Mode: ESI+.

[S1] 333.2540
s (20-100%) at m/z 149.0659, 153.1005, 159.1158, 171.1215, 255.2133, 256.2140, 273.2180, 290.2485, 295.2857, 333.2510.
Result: Tentative composition C20H33N2O2+. This scan alone may not settle the call. Some main peaks are unassigned, so the spectrum may be mixed. RT 5.1 min.

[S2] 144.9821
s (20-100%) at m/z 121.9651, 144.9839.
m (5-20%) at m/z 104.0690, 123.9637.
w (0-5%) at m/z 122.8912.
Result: Tentative composition C5H2N2NaS+. This scan alone may not settle the call. Some main peaks are unassigned, so the spectrum may be mixed. RT 5.1 min.

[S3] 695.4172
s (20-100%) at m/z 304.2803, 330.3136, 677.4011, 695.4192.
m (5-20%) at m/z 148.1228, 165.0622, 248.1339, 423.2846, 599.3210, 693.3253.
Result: Tentative composition C32H64NaO14+. Another ion of the same compound would help confirm this. RT 5.1 min.

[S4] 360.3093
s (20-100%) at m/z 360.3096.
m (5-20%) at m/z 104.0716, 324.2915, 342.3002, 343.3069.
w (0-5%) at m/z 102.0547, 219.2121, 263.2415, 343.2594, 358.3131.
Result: Tentative composition C20H42NO4+. RT 5.2 min.
Fragment ions: 102.0547 C4H8NO2+; 104.0716 C4H10NO2+; 324.2915 C20H38NO2+ (2 H2O lost); 342.3002 C20H40NO3+ (H2O lost); 360.3096 C20H42NO4+ (precursor)

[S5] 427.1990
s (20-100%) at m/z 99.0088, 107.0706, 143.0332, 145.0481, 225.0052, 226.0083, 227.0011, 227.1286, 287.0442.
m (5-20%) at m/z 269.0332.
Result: C18H35O9S+; most likely C18H34O9S as [M+H]+. No structure assigned. RT 5.2 min.
Fragment ions: 99.0088 C4H3O3+; 107.0706 C4H11O3+; 143.0332 C6H7O4+; 145.0481 C6H9O4+; 225.0052 C6H9O7S+; 227.0011 C9H7O5S+; 227.1286 C12H19O4+; 269.0332 C8H13O8S+; 287.0442 C8H15O9S+
Chance of each structure for C18H34O9S [M+H]+: CCCCCCCCCCOCCOCCOC(=O)CC(C(=O)O)S(=O)(=O)O (in silico): 0.09; CCCCCCCCCCOCCOCCOC(=O)C(CC(=O)O)S(=O)(=O)O (in silico): 0.09; not listed: 0.82

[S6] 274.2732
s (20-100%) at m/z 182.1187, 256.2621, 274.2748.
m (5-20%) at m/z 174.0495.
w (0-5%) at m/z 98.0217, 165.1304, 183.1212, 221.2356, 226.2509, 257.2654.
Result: C16H36NO2+; most likely C16H35NO2 as [M+H]+. No structure assigned. RT 5.1 min.

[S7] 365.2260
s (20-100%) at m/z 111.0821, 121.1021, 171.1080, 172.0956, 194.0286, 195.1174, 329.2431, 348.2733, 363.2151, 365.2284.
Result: Tentative composition C19H34NaO5+. Another ion of the same compound would help confirm this. RT 5.1 min.

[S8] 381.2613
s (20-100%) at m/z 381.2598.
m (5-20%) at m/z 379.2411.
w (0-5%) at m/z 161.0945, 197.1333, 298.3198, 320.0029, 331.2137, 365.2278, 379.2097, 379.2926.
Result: Tentative composition C22H37O5+. This scan alone may not settle the call. RT 5.1 min.

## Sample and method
Species: Homo sapiens
Acquired on: maXis
Preparation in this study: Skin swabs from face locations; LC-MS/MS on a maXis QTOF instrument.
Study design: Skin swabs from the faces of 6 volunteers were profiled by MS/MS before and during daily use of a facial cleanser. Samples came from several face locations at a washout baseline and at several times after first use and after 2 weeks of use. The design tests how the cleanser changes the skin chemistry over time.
Run details: treatment: Colgate facial cleanser; material: facial skin swab; time: day 14, 88 hours after use
Data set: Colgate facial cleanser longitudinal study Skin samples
